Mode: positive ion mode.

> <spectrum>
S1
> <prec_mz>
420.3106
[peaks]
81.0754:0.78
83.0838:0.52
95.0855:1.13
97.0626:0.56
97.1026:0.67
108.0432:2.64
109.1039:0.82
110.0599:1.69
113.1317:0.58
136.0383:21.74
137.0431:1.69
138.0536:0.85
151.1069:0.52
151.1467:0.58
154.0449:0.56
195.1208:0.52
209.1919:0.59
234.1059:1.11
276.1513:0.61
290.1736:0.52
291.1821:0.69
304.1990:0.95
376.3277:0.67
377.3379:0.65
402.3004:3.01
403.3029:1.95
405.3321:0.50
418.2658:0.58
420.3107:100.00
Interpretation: Ion formula probably C25H42NO4+. This scan alone may not settle the call. tR 7.9 min.
Annotated peaks: 95.0855 C7H11+ | 108.0432 C6H6NO+ | 110.0599 C6H8NO+ | 136.0383 C7H6NO2+ | 402.3004 C25H40NO3+ (loss of H2O) | 420.3107 precursor

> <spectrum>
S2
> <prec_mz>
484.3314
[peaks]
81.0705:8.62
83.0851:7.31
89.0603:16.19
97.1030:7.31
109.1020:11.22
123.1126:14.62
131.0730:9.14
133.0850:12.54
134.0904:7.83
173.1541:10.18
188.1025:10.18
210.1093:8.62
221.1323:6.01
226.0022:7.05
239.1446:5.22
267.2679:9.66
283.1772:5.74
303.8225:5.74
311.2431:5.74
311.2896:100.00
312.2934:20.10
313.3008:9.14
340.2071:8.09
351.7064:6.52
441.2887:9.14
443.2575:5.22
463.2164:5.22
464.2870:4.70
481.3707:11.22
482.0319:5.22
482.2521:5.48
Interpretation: Low-mass fragments fit 173.1541 C10H21O2+, 89.0603 C4H9O2+, 83.0851 C6H11+, 81.0705 C6H9+. Possible markers: 89.0603 (polyethylene glycol unit). tR 7.9 min.

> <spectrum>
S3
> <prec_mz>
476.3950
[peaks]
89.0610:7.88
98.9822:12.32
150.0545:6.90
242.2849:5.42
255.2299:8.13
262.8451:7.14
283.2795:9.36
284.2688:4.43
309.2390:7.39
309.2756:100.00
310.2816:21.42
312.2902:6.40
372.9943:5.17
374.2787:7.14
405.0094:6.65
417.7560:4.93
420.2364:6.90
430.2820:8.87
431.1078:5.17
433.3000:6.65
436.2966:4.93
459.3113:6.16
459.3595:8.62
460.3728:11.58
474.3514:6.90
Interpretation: Ion formula probably C26H54NO6+. Some main peaks are unassigned, so the spectrum may be mixed. tR 7.7 min.

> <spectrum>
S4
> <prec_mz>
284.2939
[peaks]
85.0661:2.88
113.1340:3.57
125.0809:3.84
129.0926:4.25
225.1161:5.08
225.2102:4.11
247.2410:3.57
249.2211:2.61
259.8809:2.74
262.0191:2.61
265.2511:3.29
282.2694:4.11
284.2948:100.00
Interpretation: Ion formula probably C18H38NO+. tR 7.7 min.

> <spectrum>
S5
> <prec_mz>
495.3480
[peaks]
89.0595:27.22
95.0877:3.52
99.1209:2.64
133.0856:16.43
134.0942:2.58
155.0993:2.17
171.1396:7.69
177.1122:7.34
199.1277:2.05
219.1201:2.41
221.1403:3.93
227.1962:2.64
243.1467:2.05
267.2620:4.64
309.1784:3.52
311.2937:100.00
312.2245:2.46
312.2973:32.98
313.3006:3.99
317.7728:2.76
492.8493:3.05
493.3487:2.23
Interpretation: Ion formula probably C32H47O4+. This scan alone may not settle the call. tR 7.9 min.
Annotated peaks: 311.2937 C20H39O2+

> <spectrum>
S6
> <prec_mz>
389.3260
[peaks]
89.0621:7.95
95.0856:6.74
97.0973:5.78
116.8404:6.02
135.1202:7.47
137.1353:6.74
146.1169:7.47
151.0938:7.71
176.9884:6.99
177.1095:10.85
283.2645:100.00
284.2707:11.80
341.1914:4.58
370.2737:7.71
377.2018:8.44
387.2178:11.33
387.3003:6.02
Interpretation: Likely formula C22H44O5 ([M+H]+, ion C22H45O5+). tR 7.6 min.

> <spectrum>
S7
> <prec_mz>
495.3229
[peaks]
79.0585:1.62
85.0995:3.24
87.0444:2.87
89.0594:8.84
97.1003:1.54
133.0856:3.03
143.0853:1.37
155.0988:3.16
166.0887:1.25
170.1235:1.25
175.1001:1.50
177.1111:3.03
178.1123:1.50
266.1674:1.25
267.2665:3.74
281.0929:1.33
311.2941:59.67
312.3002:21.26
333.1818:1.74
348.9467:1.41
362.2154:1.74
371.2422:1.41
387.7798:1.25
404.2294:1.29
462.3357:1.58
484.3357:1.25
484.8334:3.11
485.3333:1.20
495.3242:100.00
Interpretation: Candidate ion formulas, none certain: C28H48O5P+, score 0.18. Low-mass fragments fit 89.0594 C4H9O2+. tR 7.9 min.

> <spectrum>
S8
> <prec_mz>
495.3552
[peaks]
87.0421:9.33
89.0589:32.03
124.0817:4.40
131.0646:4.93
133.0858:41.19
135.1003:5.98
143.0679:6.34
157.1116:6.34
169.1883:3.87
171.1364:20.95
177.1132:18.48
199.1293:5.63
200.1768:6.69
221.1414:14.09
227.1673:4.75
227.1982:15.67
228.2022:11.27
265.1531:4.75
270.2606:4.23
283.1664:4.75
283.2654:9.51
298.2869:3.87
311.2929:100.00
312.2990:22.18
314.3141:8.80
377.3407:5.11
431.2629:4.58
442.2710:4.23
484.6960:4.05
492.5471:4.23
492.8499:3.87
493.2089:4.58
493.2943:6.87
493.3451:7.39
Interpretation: Ion formula probably C24H52N2O6P+. This scan alone may not settle the call. tR 7.9 min.
Annotated peaks: 265.1531 C14H21N2O3+ | 283.1664 C12H28O5P+ | 311.2929 C20H39O2+

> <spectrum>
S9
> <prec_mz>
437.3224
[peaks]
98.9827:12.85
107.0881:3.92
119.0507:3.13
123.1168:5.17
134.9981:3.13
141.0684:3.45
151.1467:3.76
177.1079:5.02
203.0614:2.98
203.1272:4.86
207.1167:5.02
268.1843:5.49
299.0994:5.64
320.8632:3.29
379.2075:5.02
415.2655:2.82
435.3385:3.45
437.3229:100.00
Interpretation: Ion formula probably C24H46NaO5+. Another ion of the same compound would help confirm this. tR 7.7 min.

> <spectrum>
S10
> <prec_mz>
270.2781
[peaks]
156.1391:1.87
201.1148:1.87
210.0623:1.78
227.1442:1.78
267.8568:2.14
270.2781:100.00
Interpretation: Ion formula probably C17H36NO+. This scan alone may not settle the call. tR 7.6 min.

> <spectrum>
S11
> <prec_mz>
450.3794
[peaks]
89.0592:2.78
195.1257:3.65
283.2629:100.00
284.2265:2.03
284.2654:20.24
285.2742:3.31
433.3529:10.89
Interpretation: Composition C24H52NO6+; not identified further. Some main peaks are unassigned, so the spectrum may be mixed. tR 7.6 min.

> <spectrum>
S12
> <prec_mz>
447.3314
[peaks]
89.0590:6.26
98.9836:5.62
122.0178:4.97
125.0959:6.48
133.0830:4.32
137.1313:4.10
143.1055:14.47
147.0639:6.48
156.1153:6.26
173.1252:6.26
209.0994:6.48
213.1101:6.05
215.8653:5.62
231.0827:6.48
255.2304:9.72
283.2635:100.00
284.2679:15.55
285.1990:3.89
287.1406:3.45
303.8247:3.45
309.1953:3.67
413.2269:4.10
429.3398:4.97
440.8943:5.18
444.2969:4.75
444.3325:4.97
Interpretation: Likely formula C24H46O7 ([M+H]+, ion C24H47O7+). tR 7.5 min.
Ranked candidates for C24H46O7 [M+H]+: 2-[2-[2-(2-hexadecanoyloxyethoxy)ethoxy]ethoxy]acetic acid, CCCCCCCCCCCCCCCC(=O)OCCOCCOCCOCC(=O)O, p=0.14 | CCCCCCCCCC(=O)OCCCCCCCC(=O)OCCOCCOCCO, p=0.04 | none of these, p=0.82
Annotated peaks: 125.0959 C8H13O+ | 137.1313 C10H17+ | 143.1055 C8H15O2+ | 255.2304 C16H31O2+ | 283.2635 C18H35O2+

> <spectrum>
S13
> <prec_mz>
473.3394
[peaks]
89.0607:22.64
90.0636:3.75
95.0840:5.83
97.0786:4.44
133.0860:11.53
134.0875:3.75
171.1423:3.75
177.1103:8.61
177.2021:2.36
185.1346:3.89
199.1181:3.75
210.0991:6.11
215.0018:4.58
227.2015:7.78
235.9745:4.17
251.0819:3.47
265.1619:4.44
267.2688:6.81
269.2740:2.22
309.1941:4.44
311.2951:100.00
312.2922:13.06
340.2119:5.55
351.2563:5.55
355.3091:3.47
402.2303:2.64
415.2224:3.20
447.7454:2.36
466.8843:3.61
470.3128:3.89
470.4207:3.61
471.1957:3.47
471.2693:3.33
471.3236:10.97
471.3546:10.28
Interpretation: Tentatively Phylloquinone, CC(=CCC1=C(C)C(=O)c2ccccc2C1=O)CCCC(C)CCCC(C)CCCC(C)C or a related isomer (C31H46O2, [M+Na]+). This scan alone may not settle the call. tR 7.9 min.
Ranked candidates for C31H46O2 [M+Na]+: Phylloquinone, CC(=CCC1=C(C)C(=O)c2ccccc2C1=O)CCCC(C)CCCC(C)CCCC(C)C, p=0.53 | none of these, p=0.47
Annotated peaks: 227.2015 C14H27O2+ | 267.2688 C18H35O+ | 311.2951 C20H39O2+

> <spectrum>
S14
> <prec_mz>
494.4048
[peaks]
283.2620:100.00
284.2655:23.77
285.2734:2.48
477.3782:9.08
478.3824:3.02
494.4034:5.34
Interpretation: Composition C26H56NO7+; not identified further. Some main peaks are unassigned, so the spectrum may be mixed. tR 7.6 min.

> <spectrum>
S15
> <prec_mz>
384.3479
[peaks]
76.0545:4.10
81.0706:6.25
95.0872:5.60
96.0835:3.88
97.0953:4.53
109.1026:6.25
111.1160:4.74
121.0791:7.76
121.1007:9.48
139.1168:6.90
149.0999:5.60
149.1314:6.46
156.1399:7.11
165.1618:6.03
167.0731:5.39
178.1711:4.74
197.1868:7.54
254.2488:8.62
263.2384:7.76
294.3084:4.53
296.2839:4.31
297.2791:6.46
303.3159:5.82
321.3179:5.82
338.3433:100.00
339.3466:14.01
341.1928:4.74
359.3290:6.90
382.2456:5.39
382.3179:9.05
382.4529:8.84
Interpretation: Ion formula probably C23H46NO3+. tR 7.7 min.

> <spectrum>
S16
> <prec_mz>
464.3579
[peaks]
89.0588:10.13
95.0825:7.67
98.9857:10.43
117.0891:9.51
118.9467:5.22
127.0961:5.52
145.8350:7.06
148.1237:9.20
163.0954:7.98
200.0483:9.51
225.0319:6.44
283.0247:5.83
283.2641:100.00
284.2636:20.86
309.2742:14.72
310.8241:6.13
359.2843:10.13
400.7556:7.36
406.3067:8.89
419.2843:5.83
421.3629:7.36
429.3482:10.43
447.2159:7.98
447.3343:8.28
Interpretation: Ion formula probably C24H50NO7+. tR 7.5 min.
Ranked candidates for C24H46O7 [M+NH4]+: CCCCCCCCCCCCCCCC(=O)OCCOCC(O)C1OCC(O)C1O, p=0.12 | CCCCCCC(O)CCCCCCCCCCC(=O)OC(CO)C1OCC(O)C1O, p=0.08 | 2-[2-[2-(2-hexadecanoyloxyethoxy)ethoxy]ethoxy]acetic acid, CCCCCCCCCCCCCCCC(=O)OCCOCCOCCOCC(=O)O, p=0.05 | none of these, p=0.75
Annotated peaks: 163.0954 C7H15O4+ | 283.2641 C18H35O2+

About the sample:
Organism or sample type: Homo sapiens
Mass spectrometer: maXis impact HD
Study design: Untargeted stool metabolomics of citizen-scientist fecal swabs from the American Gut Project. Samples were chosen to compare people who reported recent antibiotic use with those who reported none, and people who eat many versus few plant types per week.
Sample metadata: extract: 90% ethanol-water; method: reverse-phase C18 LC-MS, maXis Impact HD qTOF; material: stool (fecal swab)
Data set: American Gut Phase 1 - Metabolomics
